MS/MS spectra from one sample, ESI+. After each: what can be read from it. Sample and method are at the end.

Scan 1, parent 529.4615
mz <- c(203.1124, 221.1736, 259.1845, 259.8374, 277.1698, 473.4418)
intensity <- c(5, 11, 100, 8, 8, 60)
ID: Ion formula C35H61O3+; adduct and structure open. This scan alone may not settle the call. Much of the strong signal is not assigned to this ion. It comes off at 3829 s.

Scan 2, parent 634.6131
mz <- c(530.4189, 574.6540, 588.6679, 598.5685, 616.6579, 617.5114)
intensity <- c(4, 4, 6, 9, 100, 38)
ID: Reads as inorganic or metal-containing ion. It comes off at 3808 s.

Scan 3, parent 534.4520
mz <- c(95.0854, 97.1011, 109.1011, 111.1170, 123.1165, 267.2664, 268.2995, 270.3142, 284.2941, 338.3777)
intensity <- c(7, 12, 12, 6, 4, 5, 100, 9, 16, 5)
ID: Ion formula probably C33H60NO4+. It comes off at 3840 s.
Peak formulas, by exact mass: 338.3777 C23H48N+ loss of C10H12O4; 284.2941 C18H38NO+; 270.3142 C18H40N+; 268.2995 C18H38N+; 267.2664 C18H35O+; 123.1165 C9H15+; 111.1170 C8H15+; 109.1011 C8H13+; 97.1011 C7H13+; 95.0854 C7H11+

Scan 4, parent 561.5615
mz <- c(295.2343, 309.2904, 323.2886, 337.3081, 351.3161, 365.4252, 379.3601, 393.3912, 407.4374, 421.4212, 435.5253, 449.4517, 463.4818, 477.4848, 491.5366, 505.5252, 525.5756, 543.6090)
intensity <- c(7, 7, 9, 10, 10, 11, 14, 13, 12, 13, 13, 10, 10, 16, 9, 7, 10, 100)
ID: Ion formula probably C38H73O2+. This scan alone may not settle the call. Much of the strong signal is not assigned to this ion. It comes off at 3842 s.

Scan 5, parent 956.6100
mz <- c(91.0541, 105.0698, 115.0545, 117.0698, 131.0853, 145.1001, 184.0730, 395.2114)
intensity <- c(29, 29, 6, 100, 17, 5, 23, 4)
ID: Fragments with one fitting formula: 131.0853 C10H11+, 117.0698 C9H9+, 115.0545 C9H7+, 105.0698 C8H9+, 91.0541 C7H7+. Possible markers: 91.0541 (benzyl or tropylium). No formula scored well. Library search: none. It comes off at 3845 s.

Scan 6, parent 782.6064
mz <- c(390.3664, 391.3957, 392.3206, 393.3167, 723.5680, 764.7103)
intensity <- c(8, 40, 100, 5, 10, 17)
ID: Ion formula C45H85NO7P+; adduct and structure open. This scan alone may not settle the call. It comes off at 3796 s.
Peak formulas, by exact mass: 723.5680 C43H80O6P+ loss of C2H5NO; 393.3167 C28H41O+

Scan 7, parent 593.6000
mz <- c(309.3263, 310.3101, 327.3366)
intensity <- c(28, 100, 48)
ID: [M+H]+ of C38H76N2O2; probably CCCCCCCCCCCCCCCCCC(=O)NCCNC(=O)CCCCCCCCCCCCCCCCC or a near isomer. It comes off at 3797 s.
Structure candidates for C38H76N2O2 [M+H]+, most likely first: 75% CCCCCCCCCCCCCCCCCC(=O)NCCNC(=O)CCCCCCCCCCCCCCCCC; 25% other
Peak formulas, by exact mass: 327.3366 C20H43N2O+; 310.3101 C20H40NO+; 309.3263 C20H41N2+

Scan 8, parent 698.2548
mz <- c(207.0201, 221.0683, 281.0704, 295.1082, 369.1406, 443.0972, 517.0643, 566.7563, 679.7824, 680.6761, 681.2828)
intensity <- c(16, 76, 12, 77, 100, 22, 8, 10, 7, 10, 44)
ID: Reads as siloxane background ion. This scan alone may not settle the call. It comes off at 3833 s.

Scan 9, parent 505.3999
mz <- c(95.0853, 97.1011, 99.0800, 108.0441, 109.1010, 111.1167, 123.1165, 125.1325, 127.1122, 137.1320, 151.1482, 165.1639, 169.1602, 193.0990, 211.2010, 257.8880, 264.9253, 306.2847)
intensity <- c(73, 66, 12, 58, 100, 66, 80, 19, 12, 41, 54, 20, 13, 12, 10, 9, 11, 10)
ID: Ranked ion formulas (unconfirmed): C30H53N2O4+, score 0.67. If right, neutral C30H52N2O4, [M+H]+. Assuming C30H53N2O4+: main product ions: 165.1639 C12H21+, 151.1482 C11H19+, 137.1320 C10H17+, 127.1122 C8H15O+, 125.1325 C9H17+, 123.1165 C9H15+, 111.1167 C8H15+, 109.1010 C8H13+, 108.0441 C6H6NO+, 99.0800 C6H11O+, 97.1011 C7H13+, 95.0853 C7H11+. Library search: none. It comes off at 3811 s.

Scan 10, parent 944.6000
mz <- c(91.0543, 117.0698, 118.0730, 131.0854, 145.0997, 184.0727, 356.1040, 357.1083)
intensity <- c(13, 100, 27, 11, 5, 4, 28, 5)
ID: Fragments with one fitting formula: 131.0854 C10H11+, 117.0698 C9H9+, 91.0543 C7H7+. No formula scored well. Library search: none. It comes off at 3823 s.

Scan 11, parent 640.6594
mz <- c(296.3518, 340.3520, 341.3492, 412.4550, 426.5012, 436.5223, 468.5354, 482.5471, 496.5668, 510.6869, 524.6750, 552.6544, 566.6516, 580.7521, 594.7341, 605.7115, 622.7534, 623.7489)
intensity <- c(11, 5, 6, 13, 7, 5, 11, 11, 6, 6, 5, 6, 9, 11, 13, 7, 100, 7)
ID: Reads as inorganic or metal-containing ion. It comes off at 3858 s.

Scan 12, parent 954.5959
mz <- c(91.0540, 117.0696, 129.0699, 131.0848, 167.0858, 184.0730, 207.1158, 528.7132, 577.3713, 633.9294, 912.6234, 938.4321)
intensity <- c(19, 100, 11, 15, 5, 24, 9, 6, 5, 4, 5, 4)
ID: Fragments with one fitting formula: 131.0848 C10H11+, 129.0699 C10H9+, 117.0696 C9H9+, 91.0540 C7H7+. Possible markers: 91.0540 (benzyl or tropylium). No formula scored well. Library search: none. It comes off at 3831 s.

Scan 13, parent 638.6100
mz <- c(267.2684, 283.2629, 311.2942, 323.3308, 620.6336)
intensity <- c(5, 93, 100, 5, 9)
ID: Ion formula probably C40H80NO4+. This scan alone may not settle the call. It comes off at 3804 s.
Peak formulas, by exact mass: 323.3308 C22H43O+; 311.2942 C20H39O2+; 283.2629 C18H35O2+; 267.2684 C18H35O+

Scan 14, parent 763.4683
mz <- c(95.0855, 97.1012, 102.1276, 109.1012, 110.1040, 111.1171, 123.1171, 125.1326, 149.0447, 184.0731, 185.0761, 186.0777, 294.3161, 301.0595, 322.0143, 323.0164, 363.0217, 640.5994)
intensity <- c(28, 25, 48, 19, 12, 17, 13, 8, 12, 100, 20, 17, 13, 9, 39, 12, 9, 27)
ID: Fragments with one fitting formula: 125.1326 C9H17+, 123.1171 C9H15+, 111.1171 C8H15+, 109.1012 C8H13+, 102.1276 C6H16N+, 97.1012 C7H13+, 95.0855 C7H11+. No formula scored well. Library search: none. It comes off at 3837 s.

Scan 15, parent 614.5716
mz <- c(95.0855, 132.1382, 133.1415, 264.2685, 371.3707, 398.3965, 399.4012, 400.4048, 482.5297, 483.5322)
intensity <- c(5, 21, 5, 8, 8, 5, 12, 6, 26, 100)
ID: Mass differences fit C5H8O4 to 482.5297. Fragments with one fitting formula: 132.1382 C7H18NO+. No formula scored well. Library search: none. It comes off at 3833 s.

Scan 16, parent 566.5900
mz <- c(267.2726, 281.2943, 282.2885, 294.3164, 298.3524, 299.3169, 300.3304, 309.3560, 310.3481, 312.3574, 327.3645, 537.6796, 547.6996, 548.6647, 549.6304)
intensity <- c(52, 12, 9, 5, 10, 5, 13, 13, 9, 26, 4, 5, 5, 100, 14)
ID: Ion formula C37H76NO2+; adduct and structure open. This scan alone may not settle the call. Much of the strong signal is not assigned to this ion. It comes off at 3791 s.

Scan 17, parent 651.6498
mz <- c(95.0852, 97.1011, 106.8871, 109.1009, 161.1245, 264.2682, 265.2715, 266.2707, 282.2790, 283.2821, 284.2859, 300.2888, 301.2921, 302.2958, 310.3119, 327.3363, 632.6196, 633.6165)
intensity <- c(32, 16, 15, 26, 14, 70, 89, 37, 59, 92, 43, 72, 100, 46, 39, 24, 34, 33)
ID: Fragments with one fitting formula: 109.1009 C8H13+, 97.1011 C7H13+, 95.0852 C7H11+. No formula scored well. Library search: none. It comes off at 3806 s.

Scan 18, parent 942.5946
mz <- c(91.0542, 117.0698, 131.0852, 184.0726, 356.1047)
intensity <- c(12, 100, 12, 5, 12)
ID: Fragments with one fitting formula: 131.0852 C10H11+, 117.0698 C9H9+, 91.0542 C7H7+. No formula scored well. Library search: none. It comes off at 3812 s.

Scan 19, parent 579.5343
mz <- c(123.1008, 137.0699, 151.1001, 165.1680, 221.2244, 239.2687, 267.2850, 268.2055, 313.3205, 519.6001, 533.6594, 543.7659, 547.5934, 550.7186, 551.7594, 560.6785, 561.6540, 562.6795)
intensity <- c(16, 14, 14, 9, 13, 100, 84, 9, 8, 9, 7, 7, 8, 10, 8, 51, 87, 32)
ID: Ion formula C37H71O4+; adduct and structure open. This scan alone may not settle the call. It comes off at 3833 s.

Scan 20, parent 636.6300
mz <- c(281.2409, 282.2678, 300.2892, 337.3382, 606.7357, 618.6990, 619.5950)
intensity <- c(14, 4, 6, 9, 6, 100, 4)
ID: Ion formula probably C41H82NO3+. This scan alone may not settle the call. Much of the strong signal is not assigned to this ion. It comes off at 3855 s.

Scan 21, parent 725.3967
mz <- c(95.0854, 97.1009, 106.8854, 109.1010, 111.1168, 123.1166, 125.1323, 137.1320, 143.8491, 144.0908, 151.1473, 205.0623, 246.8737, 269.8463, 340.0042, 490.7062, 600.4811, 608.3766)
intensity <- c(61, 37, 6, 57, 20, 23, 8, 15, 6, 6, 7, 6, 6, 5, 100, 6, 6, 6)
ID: Fragments with one fitting formula: 151.1473 C11H19+, 137.1320 C10H17+, 125.1323 C9H17+, 123.1166 C9H15+, 111.1168 C8H15+, 109.1010 C8H13+, 97.1009 C7H13+, 95.0854 C7H11+. No formula scored well. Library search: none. It comes off at 3822 s.

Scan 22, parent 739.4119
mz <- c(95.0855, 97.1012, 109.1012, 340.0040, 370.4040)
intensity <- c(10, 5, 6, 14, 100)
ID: Fragments with one fitting formula: 109.1012 C8H13+, 97.1012 C7H13+, 95.0855 C7H11+. No formula scored well. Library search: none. It comes off at 3828 s.

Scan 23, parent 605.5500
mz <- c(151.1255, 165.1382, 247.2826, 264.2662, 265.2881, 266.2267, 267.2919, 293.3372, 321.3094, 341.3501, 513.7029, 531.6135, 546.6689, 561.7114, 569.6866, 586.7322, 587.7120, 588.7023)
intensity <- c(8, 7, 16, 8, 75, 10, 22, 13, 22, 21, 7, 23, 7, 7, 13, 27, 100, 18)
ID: Ion formula C39H73O4+; adduct and structure open. This scan alone may not settle the call. It comes off at 3845 s.

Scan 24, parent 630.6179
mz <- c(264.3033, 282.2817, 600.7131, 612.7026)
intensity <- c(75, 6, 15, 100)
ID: Reads as inorganic or metal-containing ion. It comes off at 3849 s.

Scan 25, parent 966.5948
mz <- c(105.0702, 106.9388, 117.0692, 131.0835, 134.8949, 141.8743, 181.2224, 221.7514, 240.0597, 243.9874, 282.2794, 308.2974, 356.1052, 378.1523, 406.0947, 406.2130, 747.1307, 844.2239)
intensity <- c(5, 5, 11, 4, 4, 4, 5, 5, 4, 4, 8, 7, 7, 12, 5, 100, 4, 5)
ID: Fragments with one fitting formula: 117.0692 C9H9+, 105.0702 C8H9+. No formula scored well. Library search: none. It comes off at 3851 s.

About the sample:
Species: Homo sapiens
Mass spectrometer: LTQ Orbitrap Velos
Extract: MPLEx chloroform/methanol, lipid phase
Material: primary human airway epithelial cells
Method: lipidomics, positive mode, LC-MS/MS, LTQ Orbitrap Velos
Treatment: mock infection
Time: 48 h
Data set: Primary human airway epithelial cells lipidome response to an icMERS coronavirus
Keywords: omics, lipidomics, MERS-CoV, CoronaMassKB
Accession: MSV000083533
